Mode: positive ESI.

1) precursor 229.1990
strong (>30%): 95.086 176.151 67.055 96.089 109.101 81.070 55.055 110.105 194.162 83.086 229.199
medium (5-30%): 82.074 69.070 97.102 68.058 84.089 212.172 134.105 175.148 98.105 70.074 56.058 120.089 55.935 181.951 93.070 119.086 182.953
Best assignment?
The ion is C13H26NO2+. The selected precursor is its M+1 isotope peak. Observed at 7.5 min.

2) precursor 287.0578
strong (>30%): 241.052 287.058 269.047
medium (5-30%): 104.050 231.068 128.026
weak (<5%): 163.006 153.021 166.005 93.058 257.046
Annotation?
The ion is C15H12ClN2O2+. Observed at 6.7 min.

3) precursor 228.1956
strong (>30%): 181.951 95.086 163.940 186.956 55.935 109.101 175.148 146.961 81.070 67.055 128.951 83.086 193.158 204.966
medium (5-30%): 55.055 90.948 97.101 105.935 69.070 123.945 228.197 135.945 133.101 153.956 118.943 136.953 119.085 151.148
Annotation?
Tentative composition C13H26NO2+. Much of the strong signal is not assigned to this ion. Observed at 7.3 min.

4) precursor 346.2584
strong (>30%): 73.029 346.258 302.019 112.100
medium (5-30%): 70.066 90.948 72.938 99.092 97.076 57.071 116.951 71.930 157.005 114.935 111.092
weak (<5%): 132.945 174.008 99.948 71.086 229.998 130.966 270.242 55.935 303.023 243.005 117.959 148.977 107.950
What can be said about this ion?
Low-mass fragments fit 111.092 C6H11N2+, 99.092 C5H11N2+, 97.076 C5H9N2+, 73.029 C3H5O2+, 70.066 C4H8N+. No confident formula. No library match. Observed at 7.8 min.

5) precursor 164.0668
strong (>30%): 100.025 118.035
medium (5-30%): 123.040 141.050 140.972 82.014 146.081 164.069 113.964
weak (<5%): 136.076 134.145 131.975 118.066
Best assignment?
Likely magnesium adduct ion: MgC6H10N3O+. Observed at 7.8 min.

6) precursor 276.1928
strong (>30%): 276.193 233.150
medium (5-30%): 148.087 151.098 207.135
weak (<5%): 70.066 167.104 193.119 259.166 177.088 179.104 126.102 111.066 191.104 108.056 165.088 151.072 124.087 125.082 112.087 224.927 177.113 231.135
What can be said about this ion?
Ion C13H22N7+, likely [M+H]+ of C13H21N7; structure open. Class: Diazinanes. Observed at 7.8 min.
Possible structures for C13H21N7 [M+H]+ (probability): C=CCNc1nc(NCC=C)nc(N2CCNCC2)n1: 0.18; CCC=Nc1nc(N=CCC)nc(N2CCNCC2)n1: 0.09; CC=CNc1nc(NC=CC)nc(N2CCNCC2)n1: 0.03; not listed: 0.70
Assigned peaks: 70.066 C4H8N+; 148.087 C8H10N3+ loss of C5H12N4; 151.098 C7H11N4+ loss of C6H11N3; 167.104 C6H11N6+ loss of C7H11N; 193.119 C8H13N6+ loss of C5H9N; 207.135 C9H15N6+ loss of C4H7N; 233.150 C11H17N6+ loss of C2H5N; 276.193 C13H22N7+ (precursor)

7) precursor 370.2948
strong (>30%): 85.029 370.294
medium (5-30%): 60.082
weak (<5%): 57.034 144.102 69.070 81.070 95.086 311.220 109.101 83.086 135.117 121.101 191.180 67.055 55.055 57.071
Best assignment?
Ion C21H40NO4+, likely [M]+ of C21H40NO4; structure open. Observed at 7.9 min.
Assigned peaks: 60.082 C3H10N+; 85.029 C4H5O2+; 370.294 C21H40NO4+ (precursor)

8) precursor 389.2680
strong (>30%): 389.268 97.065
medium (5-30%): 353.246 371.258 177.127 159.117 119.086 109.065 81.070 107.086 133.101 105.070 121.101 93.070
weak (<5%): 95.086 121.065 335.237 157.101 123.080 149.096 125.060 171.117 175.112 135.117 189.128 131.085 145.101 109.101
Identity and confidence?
[M+H]+ of C24H36O4; probably 7alpha-hydroxy-3-oxochol-4-en-24-oate, CC(CCC(=O)O)C1CCC2C3C(O)CC4=CC(=O)CCC4(C)C3CCC12C or a near isomer. Class: Steroids and steroid derivatives. Observed at 8.2 min.
Possible structures for C24H36O4 [M+H]+ (probability): 7alpha-hydroxy-3-oxochol-4-en-24-oate, CC(CCC(=O)O)C1CCC2C3C(O)CC4=CC(=O)CCC4(C)C3CCC12C: 0.43; 6beta-Hydroxy-3-oxochol-4-en-24-oic Acid, CC(CCC(=O)O)C1CCC2C3CC(O)C4=CC(=O)CCC4(C)C3CCC12C: 0.05; CC(CCC(=O)O)C1CCC2C3CCC4=CC(=O)CCC4(C)C3(O)CCC12C: 0.04; not listed: 0.48
Assigned peaks: 81.070 C6H9+; 93.070 C7H9+; 95.086 C7H11+; 97.065 C6H9O+; 105.070 C8H9+; 107.086 C8H11+; 109.065 C7H9O+; 109.101 C8H13+; 119.086 C9H11+; 121.065 C8H9O+; 121.101 C9H13+; 123.080 C8H11O+; 125.060 C7H9O2+; 131.085 C10H11+; 133.101 C10H13+; 135.117 C10H15+; 145.101 C11H13+; 149.096 C10H13O+; 157.101 C12H13+; 159.117 C12H15+; 171.117 C13H15+; 175.112 C12H15O+; 177.127 C12H17O+; 189.128 C13H17O+; 335.237 C24H31O+ loss of 3 H2O; 389.268 C24H37O4+ (precursor)

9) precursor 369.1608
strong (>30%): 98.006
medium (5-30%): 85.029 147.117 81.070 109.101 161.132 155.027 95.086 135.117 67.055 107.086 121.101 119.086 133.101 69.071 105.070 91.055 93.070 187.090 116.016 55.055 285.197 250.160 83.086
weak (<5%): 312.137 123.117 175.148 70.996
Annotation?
Low-mass fragments fit 147.117 C11H15+, 135.117 C10H15+, 133.101 C10H13+, 121.101 C9H13+, 119.086 C9H11+, 109.101 C8H13+, 107.086 C8H11+, 105.070 C8H9+, 95.086 C7H11+, 93.070 C7H9+, 91.055 C7H7+, 85.029 C4H5O2+, 83.086 C6H11+, 81.070 C6H9+. No confident formula. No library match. Observed at 7.5 min.

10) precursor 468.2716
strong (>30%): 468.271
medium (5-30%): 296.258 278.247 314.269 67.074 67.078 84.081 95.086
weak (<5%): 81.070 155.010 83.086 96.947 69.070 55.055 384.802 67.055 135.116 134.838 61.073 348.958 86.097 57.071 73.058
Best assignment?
Low-mass fragments fit 95.086 C7H11+, 86.097 C5H12N+, 84.081 C5H10N+, 83.086 C6H11+, 81.070 C6H9+, 69.070 C5H9+. No confident formula. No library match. Observed at 7.1 min.

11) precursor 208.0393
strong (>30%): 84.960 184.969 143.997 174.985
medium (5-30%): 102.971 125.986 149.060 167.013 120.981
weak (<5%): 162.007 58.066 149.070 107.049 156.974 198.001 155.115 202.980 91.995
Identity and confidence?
Likely inorganic or metal-containing ion. Observed at 6.9 min.

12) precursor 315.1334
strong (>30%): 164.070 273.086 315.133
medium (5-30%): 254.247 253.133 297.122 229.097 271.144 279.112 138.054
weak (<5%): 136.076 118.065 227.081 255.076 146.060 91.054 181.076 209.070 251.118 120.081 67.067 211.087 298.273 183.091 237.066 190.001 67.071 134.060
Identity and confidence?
Ion C17H19N2O4+, likely [M+H]+ of C17H18N2O4; structure open. Observed at 7.7 min.
Assigned peaks: 118.065 C8H8N+ loss of C9H11NO4; 136.076 C8H10NO+ loss of C9H9NO3; 138.054 C7H8NO2+ loss of C10H11NO2; 164.070 C9H10NO2+ loss of C8H9NO2; 315.133 C17H19N2O4+ (precursor)

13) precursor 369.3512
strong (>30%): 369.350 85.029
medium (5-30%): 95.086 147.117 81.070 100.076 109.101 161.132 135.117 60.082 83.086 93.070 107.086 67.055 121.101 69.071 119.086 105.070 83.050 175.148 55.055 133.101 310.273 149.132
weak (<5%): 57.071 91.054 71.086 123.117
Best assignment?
Low-mass fragments fit 135.117 C10H15+, 133.101 C10H13+, 121.101 C9H13+, 119.086 C9H11+, 109.101 C8H13+, 107.086 C8H11+, 105.070 C8H9+, 100.076 C5H10NO+, 95.086 C7H11+, 93.070 C7H9+, 85.029 C4H5O2+, 83.086 C6H11+, 83.050 C5H7O+, 81.070 C6H9+, 67.055 C5H7+. No confident formula. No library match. Observed at 8.1 min.

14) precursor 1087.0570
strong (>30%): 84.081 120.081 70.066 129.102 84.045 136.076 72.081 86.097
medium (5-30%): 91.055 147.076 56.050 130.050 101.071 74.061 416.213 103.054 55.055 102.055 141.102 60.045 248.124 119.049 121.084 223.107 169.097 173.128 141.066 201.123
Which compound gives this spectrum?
Low-mass fragments fit 147.076 C5H11N2O3+, 141.066 C6H9N2O2+, 136.076 C8H10NO+, 130.050 C5H8NO3+, 129.102 C6H13N2O+, 120.081 C8H10N+, 103.054 C8H7+, 102.055 C4H8NO2+, 101.071 C4H9N2O+, 91.055 C7H7+, 86.097 C5H12N+, 84.081 C5H10N+, 84.045 C4H6NO+, 74.061 C3H8NO+, 72.081 C4H10N+. No confident formula. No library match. Observed at 7.9 min.

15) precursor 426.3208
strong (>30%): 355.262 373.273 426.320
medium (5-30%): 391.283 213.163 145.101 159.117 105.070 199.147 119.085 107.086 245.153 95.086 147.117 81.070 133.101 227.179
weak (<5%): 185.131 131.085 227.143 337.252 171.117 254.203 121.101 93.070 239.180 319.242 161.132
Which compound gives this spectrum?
The ion is C24H44NO5+. Observed at 7.5 min.

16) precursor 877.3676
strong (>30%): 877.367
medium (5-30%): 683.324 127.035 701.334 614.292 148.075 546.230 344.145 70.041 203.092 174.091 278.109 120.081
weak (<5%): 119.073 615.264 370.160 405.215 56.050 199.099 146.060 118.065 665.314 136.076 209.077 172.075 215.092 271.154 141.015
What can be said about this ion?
[M+H]+ of C43H50F2N8O10; a weak lead is CCC(C(C)OC1OC(C(=O)O)C(O)C(O)C1O)n1ncn(-c2ccc(N3CCN(c4ccc(OCC5COC(Cn6cncn6)(c6ccc(F)cc6F)C5)cc4)CC3)cc2)c1=O or something close to it. Observed at 6.7 min.
Possible structures for C43H50F2N8O10 [M+H]+ (probability): CCC(C(C)OC1OC(C(=O)O)C(O)C(O)C1O)n1ncn(-c2ccc(N3CCN(c4ccc(OCC5COC(Cn6cncn6)(c6ccc(F)cc6F)C5)cc4)CC3)cc2)c1=O: 0.50; CCC(C(C)O)n1ncn(-c2ccc(N3CCN(c4ccc(OCC5COC(Cn6c[n+](C7OC(C(=O)[O-])C(O)C(O)C7O)cn6)(c6ccc(F)cc6F)C5)cc4)CC3)cc2)c1=O: 0.07; not listed: 0.43
Assigned peaks: 56.050 C3H6N+; 118.065 C8H8N+; 120.081 C8H10N+; 136.076 C8H10NO+; 203.092 C9H15O5+; 271.154 C14H23O5+; 877.367 C43H51F2N8O10+ (precursor)

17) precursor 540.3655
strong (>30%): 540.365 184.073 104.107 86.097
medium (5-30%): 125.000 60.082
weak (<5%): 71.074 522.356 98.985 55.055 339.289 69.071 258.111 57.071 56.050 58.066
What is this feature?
Ion C26H55NO8P+, likely [M+H]+ of C26H54NO8P; structure open. Class: Glycerophospholipids. Observed at 8.0 min.
Assigned peaks: 60.082 C3H10N+; 86.097 C5H12N+; 104.107 C5H14NO+; 125.000 C2H6O4P+; 184.073 C5H15NO4P+; 522.356 C26H53NO7P+ loss of H2O; 540.365 C26H55NO8P+ (precursor)

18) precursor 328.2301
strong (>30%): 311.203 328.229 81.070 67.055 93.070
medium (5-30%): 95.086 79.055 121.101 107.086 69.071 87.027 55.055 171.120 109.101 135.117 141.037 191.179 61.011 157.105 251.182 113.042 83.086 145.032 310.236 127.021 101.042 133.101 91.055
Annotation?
Tentative composition C18H34NO2S+. Observed at 7.5 min.
Assigned peaks: 55.055 C4H7+; 61.011 C2H5S+; 67.055 C5H7+; 69.071 C5H9+; 79.055 C6H7+; 81.070 C6H9+; 83.086 C6H11+; 87.027 C4H7S+; 91.055 C7H7+; 93.070 C7H9+; 95.086 C7H11+; 101.042 C5H9S+; 107.086 C8H11+; 109.101 C8H13+; 113.042 C6H9S+; 121.101 C9H13+; 127.021 C6H7OS+; 133.101 C10H13+ loss of C8H21NO2S; 135.117 C10H15+ loss of C8H19NO2S; 141.037 C7H9OS+ loss of C11H25NO; 145.032 C6H9O2S+ loss of C12H25N; 157.105 C9H17S+ loss of C9H17NO2; 171.120 C10H19S+ loss of C8H15NO2; 328.229 C18H34NO2S+ (precursor)

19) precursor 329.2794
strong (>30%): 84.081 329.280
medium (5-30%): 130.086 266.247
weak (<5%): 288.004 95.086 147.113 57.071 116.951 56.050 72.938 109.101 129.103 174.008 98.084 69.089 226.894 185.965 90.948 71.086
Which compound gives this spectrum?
[M+H]+ of C18H36N2O3; a weak lead is Lauroyl Lysine, CCCCCCCCCCCC(=O)NCCCCC(N)C(=O)O or something close to it. Observed at 7.1 min.
Possible structures for C18H36N2O3 [M+H]+ (probability): Lauroyl Lysine, CCCCCCCCCCCC(=O)NCCCCC(N)C(=O)O: 0.64; Lys-C12:0, CCCCCCCCCCCC(=O)NC(CCCCN)C(=O)O: 0.10; not listed: 0.26
Assigned peaks: 84.081 C5H10N+; 130.086 C6H12NO2+ loss of C12H25NO; 329.280 C18H37N2O3+ (precursor)

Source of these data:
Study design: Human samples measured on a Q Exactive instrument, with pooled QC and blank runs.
Run type: pooled QC
Method: Q Exactive
Data set: data grenoble-08-06-2020-blabla
MassIVE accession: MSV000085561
